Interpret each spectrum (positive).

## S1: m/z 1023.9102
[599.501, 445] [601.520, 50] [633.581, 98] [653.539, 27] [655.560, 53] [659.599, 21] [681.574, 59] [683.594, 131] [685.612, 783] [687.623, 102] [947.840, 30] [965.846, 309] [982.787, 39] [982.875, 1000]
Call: Ion formula probably C65H119N2O6+. Another ion of the same compound would help confirm this. Estimated probability 0.83. Elutes at 10.9 min.
Assigned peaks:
  655.560: C38H75N2O6+
  681.574: C40H77N2O6+
  687.623: C40H83N2O6+
  965.846: C63H113O6+
  982.875: C63H116NO6+

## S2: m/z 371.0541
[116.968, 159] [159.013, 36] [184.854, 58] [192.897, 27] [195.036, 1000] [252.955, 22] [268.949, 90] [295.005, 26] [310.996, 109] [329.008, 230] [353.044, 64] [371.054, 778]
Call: Likely metal adduct ion. This scan alone may not settle the call. Estimated probability 0.69. Elutes at 10.9 min.

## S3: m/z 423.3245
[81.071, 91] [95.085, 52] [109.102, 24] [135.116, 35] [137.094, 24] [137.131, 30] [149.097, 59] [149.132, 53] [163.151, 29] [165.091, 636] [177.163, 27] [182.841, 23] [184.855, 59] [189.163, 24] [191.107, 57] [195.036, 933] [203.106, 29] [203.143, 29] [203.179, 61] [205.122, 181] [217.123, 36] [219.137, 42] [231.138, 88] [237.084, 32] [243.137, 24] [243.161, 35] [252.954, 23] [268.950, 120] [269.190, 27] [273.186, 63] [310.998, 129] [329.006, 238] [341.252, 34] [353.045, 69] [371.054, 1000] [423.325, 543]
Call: By mass alone: 149.097 C10H13O+, 95.085 C7H11+, 81.071 C6H9+. No formula scored well. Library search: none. Elutes at 10.9 min.

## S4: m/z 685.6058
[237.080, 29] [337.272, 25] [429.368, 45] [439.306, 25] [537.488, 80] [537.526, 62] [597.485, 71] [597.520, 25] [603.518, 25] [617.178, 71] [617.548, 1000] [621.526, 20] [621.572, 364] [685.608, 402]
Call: Neutral losses: C5H8 to 617.548. Tentative formulas, best first: C40H81N2O6+ 0.32. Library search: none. Elutes at 10.9 min.

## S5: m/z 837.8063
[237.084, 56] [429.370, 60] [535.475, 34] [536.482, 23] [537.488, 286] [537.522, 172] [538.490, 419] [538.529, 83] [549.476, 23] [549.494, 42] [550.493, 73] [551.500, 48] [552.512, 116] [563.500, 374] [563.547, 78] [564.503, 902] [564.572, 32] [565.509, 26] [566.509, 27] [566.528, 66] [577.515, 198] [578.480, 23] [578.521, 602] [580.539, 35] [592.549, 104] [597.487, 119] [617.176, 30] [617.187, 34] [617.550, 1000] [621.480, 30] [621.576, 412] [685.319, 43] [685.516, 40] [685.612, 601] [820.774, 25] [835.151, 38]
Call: Ion formula probably C53H106NO5+. The selected precursor is its M+1 isotope peak. Elutes at 10.9 min.

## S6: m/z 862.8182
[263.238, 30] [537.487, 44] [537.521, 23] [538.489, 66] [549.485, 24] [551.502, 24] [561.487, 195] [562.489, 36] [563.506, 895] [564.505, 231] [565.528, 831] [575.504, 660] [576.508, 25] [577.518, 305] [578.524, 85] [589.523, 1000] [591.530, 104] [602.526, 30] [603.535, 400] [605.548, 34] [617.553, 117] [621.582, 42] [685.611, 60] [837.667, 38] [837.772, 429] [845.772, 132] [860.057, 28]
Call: The ion is C55H108NO5+. This scan alone may not settle the call. Elutes at 10.9 min.

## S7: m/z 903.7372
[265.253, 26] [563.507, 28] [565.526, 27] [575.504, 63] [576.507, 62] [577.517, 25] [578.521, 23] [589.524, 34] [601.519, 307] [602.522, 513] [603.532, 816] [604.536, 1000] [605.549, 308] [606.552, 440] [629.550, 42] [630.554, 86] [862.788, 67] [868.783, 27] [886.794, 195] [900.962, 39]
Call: Ion formula probably C59H99O6+. This scan alone may not settle the call. Elutes at 10.9 min.

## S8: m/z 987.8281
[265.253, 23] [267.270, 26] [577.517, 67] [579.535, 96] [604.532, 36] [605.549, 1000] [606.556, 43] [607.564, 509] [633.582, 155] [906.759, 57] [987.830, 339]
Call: Ion formula probably C65H111O6+. Elutes at 11.0 min.
Assigned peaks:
  577.517: C37H69O4+
  579.535: C37H71O4+
  605.549: C39H73O4+
  607.564: C39H75O4+
  633.582: C41H77O4+
  987.830: C65H111O6+ precursor

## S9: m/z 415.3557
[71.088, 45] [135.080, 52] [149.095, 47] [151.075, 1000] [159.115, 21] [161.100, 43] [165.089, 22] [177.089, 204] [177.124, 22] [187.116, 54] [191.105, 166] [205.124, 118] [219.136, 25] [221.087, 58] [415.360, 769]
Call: Tentative formulas, best first: C28H47O2+ 0.73. Under C28H47O2+: fragment formulas: 205.124 C13H17O2+, 151.075 C9H11O2+, 149.095 C10H13O+, 135.080 C9H11O+. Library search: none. Elutes at 11.0 min.

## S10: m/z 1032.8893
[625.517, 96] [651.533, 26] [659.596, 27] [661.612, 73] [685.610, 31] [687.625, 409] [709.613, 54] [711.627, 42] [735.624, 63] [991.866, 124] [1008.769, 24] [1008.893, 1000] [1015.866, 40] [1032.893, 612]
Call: Ion formula probably C67H118NO6+. Elutes at 11.0 min.

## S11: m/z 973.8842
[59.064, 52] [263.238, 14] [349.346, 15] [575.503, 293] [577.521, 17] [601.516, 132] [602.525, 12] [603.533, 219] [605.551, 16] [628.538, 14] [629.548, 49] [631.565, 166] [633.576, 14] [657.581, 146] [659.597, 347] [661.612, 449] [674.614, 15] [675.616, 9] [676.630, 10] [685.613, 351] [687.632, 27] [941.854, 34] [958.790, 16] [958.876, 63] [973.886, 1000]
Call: Ion formula probably C61H117N2O6+. Another ion of the same compound would help confirm this. Estimated probability 0.53. Elutes at 11.0 min.
Assigned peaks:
  687.632: C45H83O4+
  973.886: C61H117N2O6+ precursor

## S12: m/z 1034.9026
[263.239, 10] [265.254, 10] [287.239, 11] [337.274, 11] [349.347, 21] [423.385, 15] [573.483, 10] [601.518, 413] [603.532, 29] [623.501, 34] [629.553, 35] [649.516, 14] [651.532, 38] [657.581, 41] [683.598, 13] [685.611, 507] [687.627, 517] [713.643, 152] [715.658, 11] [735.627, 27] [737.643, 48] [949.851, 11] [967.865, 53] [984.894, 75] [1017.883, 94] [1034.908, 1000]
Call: Ion formula probably C67H120NO6+. Elutes at 11.0 min.
Assigned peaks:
  349.347: C24H45O+
  601.518: C39H69O4+
  603.532: C39H71O4+
  623.501: C41H67O4+
  629.553: C41H73O4+
  651.532: C43H71O4+
  657.581: C43H77O4+
  685.611: C45H81O4+
  687.627: C45H83O4+
  713.643: C47H85O4+
  735.627: C49H83O4+
  737.643: C49H85O4+
  967.865: C63H115O6+
  984.894: C63H118NO6+
  1017.883: C67H117O6+
  1034.908: C67H120NO6+ precursor

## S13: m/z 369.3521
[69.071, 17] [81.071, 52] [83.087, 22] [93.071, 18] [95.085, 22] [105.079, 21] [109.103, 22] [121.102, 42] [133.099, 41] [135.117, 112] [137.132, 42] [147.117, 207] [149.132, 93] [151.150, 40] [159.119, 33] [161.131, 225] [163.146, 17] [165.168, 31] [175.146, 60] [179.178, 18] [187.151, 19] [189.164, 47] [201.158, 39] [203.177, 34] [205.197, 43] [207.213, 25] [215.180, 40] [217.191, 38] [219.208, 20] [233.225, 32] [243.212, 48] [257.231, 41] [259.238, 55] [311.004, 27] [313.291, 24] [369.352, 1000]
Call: Neutral losses: C4H8 to 313.291. By mass alone: 147.117 C11H15+, 135.117 C10H15+, 121.102 C9H13+, 95.085 C7H11+, 93.071 C7H9+, 83.087 C6H11+, 81.071 C6H9+, 69.071 C5H9+. No formula scored well. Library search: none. Elutes at 11.1 min.

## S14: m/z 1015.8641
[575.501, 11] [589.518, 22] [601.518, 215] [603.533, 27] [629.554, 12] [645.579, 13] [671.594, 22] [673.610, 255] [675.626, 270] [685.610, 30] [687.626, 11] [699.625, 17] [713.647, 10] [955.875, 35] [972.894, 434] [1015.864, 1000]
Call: The ion is C65H116NaO6+. Class: Glycerolipids. Another ion of the same compound would help confirm this. Estimated probability 0.97. Elutes at 11.2 min.

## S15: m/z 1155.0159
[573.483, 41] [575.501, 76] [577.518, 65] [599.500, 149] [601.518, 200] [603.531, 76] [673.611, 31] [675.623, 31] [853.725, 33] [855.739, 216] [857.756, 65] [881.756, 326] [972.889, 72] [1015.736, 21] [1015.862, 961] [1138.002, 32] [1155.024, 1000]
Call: The ion is C73H136NO8+. Elutes at 11.2 min.

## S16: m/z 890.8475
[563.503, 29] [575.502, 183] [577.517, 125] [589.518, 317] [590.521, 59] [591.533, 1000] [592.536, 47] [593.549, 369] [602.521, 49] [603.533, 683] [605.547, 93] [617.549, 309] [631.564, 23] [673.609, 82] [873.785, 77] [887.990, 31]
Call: Ion formula probably C57H112NO5+. Elutes at 11.2 min.
Assigned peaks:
  577.517: C37H69O4+
  591.533: C38H71O4+
  593.549: C38H73O4+
  605.547: C39H73O4+

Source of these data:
Sample origin: Rattus norvegicus
Preparation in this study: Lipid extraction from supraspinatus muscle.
Material: supraspinatus muscle
Time: 60 days after surgery
Health: rotator cuff tear
Setting: left shoulder
Study: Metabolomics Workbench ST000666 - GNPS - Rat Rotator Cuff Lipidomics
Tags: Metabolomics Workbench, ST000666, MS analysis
